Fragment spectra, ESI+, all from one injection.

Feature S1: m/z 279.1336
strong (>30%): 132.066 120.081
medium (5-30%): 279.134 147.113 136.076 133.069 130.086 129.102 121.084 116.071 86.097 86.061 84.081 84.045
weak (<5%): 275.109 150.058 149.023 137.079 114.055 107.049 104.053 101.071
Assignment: Main product ions: 132.066 C5H10NO3+, 120.081 C8H10N+, 116.071 C5H10NO2+. [M+H]+ of C14H18N2O4; a weak lead is NC(Cc1ccccc1)C(=O)N1CC(O)CC1C(=O)O or something close to it. Likely class: Carboxylic acids and derivatives. Estimated probability 0.57. RT = 51 s.
Structure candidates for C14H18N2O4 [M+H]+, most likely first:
NC(Cc1ccccc1)C(=O)N1CC(O)CC1C(=O)O (0.57)
other (0.43)

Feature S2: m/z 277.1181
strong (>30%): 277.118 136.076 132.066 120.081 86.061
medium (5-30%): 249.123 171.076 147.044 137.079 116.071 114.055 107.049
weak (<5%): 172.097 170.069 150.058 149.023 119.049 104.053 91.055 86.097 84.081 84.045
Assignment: Fragment formulas: 136.076 C8H10NO+, 132.066 C5H10NO3+, 120.081 C8H10N+, 86.061 C4H8NO+. [M+H]+ of C14H16N2O4; a weak lead is cyclo(3-Hydroxy-Pro-Tyr), O=C1NC(Cc2ccc(O)cc2)C(=O)N2CC(O)CC12 or something close to it. Likely class: Carboxylic acids and derivatives. Estimated probability 0.58. RT = 51 s.
Structure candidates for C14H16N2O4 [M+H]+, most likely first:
cyclo(3-Hydroxy-Pro-Tyr), O=C1NC(Cc2ccc(O)cc2)C(=O)N2CC(O)CC12 (0.58)
other (0.42)

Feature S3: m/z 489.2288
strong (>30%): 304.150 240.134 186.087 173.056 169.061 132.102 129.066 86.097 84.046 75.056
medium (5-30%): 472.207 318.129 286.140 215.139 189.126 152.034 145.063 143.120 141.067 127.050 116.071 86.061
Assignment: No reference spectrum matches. Formula: undetermined. Fragments with one fitting formula: 169.061 C7H9N2O3+, 132.102 C6H14NO2+, 129.066 C5H9N2O2+, 86.097 C5H12N+, 75.056 C2H7N2O+. RT = 52 s

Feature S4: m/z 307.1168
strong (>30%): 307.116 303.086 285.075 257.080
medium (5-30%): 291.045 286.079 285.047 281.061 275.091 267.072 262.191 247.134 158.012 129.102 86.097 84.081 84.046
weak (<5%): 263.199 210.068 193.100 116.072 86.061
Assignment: Ion formula probably C15H16N4NaO2+. Another ion of the same compound would help confirm this. RT = 54 s

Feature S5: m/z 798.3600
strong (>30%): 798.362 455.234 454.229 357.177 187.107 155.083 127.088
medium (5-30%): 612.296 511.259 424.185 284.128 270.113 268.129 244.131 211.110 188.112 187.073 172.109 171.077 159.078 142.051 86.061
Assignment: Main product ions: 268.129 C12H18N3O4+, 187.107 C8H15N2O3+. Likely formula C33H51N9O14 ([M+H]+, ion C33H52N9O14+). Estimated probability 0.75. RT = 55 s

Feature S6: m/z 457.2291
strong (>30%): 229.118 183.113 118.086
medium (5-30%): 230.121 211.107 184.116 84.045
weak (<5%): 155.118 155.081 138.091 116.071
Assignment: Fragment formulas: 229.118 C10H17N2O4+, 183.113 C9H15N2O2+, 118.086 C5H12NO2+, 84.045 C4H6NO+. Ion formula probably C20H33N4O8+. Likely class: Carboxylic acids and derivatives. Estimated probability 0.79. RT = 57 s

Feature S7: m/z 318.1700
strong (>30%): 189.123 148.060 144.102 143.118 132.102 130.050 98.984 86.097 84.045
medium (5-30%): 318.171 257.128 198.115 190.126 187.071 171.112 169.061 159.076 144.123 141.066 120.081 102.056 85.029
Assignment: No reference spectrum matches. Formula: undetermined. Fragments with one fitting formula: 144.102 C7H14NO2+, 143.118 C7H15N2O+, 132.102 C6H14NO2+, 130.050 C5H8NO3+, 86.097 C5H12N+. RT = 58 s

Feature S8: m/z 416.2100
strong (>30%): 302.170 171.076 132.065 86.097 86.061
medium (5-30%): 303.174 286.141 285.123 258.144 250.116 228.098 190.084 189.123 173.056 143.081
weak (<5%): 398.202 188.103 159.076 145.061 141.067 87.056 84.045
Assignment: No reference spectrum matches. Formula: undetermined. Fragments with one fitting formula: 171.076 C7H11N2O3+, 143.081 C6H11N2O2+, 132.065 C5H10NO3+, 86.097 C5H12N+, 86.061 C4H8NO+. RT = 58 s

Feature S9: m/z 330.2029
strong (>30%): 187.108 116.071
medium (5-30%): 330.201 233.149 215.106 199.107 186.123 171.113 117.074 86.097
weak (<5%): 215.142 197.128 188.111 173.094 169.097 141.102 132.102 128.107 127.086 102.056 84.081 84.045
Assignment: Likely formula C15H27N3O5 ([M+H]+, ion C15H28N3O5+). A better scan would help confirm this. Estimated probability 0.84. RT = 59 s

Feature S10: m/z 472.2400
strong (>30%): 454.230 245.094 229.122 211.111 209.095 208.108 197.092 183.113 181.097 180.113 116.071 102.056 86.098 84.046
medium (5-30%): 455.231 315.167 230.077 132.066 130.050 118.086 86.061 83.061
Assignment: Fragments: 454.230 C20H32N5O7+, 229.122 C15H17O2+, 208.108 C10H14N3O2+, 197.092 C9H13N2O3+, 183.113 C9H15N2O2+, 181.097 C9H13N2O2+. Ion formula probably C20H34N5O8+. Estimated probability 0.72. RT = 60 s.
Structure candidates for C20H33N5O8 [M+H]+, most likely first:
CC(C)C(NC(=O)C(CCC(=O)O)NC(=O)C1CCCN1C(=O)C(N)CCC(N)=O)C(=O)O (in silico) (0.13)
CC(C)C(NC(=O)C(CCC(=O)O)NC(=O)C(CCC(N)=O)NC(=O)C1CCCN1)C(=O)O (in silico) (0.03)
other (0.84)

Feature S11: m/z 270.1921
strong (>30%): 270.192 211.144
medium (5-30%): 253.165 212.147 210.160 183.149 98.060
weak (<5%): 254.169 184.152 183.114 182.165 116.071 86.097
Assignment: Assigned ions: 253.165 C12H21N4O2+, 211.144 C11H19N2O2+, 183.149 C10H19N2O+. [M+H]+ of C12H23N5O2; a weak lead is cyclo(L-Leu-Arg), CC(C)CC1NC(=O)C(CCCNC(=N)N)NC1=O or something close to it. Likely class: Carboxylic acids and derivatives. Estimated probability 0.50. RT = 61 s.
Structure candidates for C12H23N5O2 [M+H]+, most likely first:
cyclo(L-Leu-Arg), CC(C)CC1NC(=O)C(CCCNC(=N)N)NC1=O (0.42)
CCC(C)C1NC(=O)C(CCCNC(=N)N)NC1=O (in silico) (0.08)
other (0.50)

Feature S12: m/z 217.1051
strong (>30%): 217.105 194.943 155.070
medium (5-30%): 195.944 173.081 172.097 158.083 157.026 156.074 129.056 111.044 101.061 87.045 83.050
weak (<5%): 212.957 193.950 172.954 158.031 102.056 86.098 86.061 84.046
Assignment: Ion formula probably C9H14N4NaO+. The call may need more than this one scan. RT = 61 s

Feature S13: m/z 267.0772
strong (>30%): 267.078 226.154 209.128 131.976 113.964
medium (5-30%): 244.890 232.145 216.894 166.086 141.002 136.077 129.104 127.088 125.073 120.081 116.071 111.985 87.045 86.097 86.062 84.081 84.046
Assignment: Ion formula probably C10H16N2NaO3S+. Another ion of the same compound would help confirm this. RT = 62 s

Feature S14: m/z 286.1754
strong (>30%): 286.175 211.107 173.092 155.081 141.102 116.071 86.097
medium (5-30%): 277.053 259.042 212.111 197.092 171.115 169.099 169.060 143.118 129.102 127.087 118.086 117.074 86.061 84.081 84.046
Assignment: Peaks explained: 211.107 C10H15N2O3+, 116.071 C5H10NO2+. Likely formula C13H23N3O4 ([M+H]+, ion C13H24N3O4+). Likely class: Carboxylic acids and derivatives. Estimated probability 0.83. RT = 62 s.
Structure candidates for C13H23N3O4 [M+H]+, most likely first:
CC(C)CC(N)C(=O)NCC(=O)N1CCCC1C(=O)O (0.32)
Ile-Gly-Pro, CCC(C)C(N)C(=O)NCC(=O)N1CCCC1C(=O)O (0.19)
Gly-Leu-Pro, CC(C)CC(NC(=O)CN)C(=O)N1CCCC1C(=O)O (0.04)
other (0.45)

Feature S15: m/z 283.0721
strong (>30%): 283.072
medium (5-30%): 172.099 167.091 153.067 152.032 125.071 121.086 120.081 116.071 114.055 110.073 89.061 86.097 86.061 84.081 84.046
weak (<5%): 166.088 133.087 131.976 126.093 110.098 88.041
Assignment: Peaks explained: 152.032 C5H7NNaO3+, 116.071 C5H10NO2+, 114.055 C5H8NO2+. Ion formula probably C10H16N2NaO4S+. Estimated probability 0.57. RT = 65 s

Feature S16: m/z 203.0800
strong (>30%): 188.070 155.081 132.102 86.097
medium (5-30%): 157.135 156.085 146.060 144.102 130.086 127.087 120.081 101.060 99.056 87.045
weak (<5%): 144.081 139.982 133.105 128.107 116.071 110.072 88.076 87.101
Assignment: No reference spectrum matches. Formula: undetermined. Fragments with one fitting formula: 155.081 C7H11N2O2+, 130.086 C6H12NO2+, 127.087 C6H11N2O+, 101.060 C5H9O2+, 87.045 C4H7O2+. RT = 66 s

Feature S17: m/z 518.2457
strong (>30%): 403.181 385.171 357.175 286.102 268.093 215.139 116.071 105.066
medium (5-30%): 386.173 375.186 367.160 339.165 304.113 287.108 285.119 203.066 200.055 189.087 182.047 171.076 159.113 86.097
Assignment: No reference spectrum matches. Formula: undetermined. Fragments with one fitting formula: 171.076 C7H11N2O3+, 159.113 C7H15N2O2+, 116.071 C5H10NO2+, 105.066 C3H9N2O2+, 86.097 C5H12N+. RT = 66 s

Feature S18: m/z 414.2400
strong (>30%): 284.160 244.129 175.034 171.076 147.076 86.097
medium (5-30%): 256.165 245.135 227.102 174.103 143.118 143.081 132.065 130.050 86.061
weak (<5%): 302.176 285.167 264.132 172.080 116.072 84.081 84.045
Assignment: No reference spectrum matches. Formula: undetermined. Fragments with one fitting formula: 171.076 C7H11N2O3+, 147.076 C5H11N2O3+, 143.081 C6H11N2O2+, 132.065 C5H10NO3+, 86.097 C5H12N+. RT = 67 s

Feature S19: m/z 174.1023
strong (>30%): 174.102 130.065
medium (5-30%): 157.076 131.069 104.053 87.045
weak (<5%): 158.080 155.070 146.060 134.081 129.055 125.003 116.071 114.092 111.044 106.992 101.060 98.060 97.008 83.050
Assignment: Ion formula probably C10H12N3+. The call may need more than this one scan. Estimated probability 0.84. RT = 68 s.
Structure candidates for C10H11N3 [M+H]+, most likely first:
2-(1H-indol-3-yl)ethanimidamide, N=C(N)Cc1c[nH]c2ccccc12 (0.48)
1,2-dihydroisoquinoline-1-carboximidamide, N=C(N)C1NC=Cc2ccccc21 (0.03)
other (0.49)

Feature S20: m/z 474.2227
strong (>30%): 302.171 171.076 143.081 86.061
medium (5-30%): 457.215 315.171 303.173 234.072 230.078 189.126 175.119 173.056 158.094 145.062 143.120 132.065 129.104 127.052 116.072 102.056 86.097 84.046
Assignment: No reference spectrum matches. Tentative formulas, best first: C24H32N3O7+ (score 0.22, explains 73%). Fragments with one fitting formula: 171.076 C7H11N2O3+, 143.081 C6H11N2O2+, 132.065 C5H10NO3+, 86.097 C5H12N+, 86.061 C4H8NO+. RT = 69 s

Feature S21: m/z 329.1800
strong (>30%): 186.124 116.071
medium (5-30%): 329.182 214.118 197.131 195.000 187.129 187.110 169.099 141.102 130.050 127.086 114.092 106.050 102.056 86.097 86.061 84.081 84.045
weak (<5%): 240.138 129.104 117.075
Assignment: Fragments: 186.124 C8H16N3O2+, 116.071 C5H10NO2+, 86.097 C5H12N+. Ion formula probably C14H25N4O5+. Estimated probability 0.74. RT = 70 s

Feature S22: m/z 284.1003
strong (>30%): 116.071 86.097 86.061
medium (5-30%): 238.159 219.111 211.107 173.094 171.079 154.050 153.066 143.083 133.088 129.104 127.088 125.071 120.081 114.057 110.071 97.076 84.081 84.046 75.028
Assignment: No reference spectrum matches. Formula: undetermined. Fragments with one fitting formula: 153.066 C7H9N2O2+, 116.071 C5H10NO2+, 86.097 C5H12N+, 86.061 C4H8NO+, 84.081 C5H10N+. RT = 71 s

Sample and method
Organism or sample type: Rothia sp.
Acquired on: Q-Exactive
Study design: Non-targeted LC-MS/MS profiling of methanol extracts from two Rothia isolates, with an agar blank, to look at their metabolites including valinomycin. The design compares two isolates.
Preparation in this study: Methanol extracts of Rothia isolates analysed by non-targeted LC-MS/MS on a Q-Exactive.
Extract: methanol
Strain: isolate 4
Study: Rothia Isolates
Accession: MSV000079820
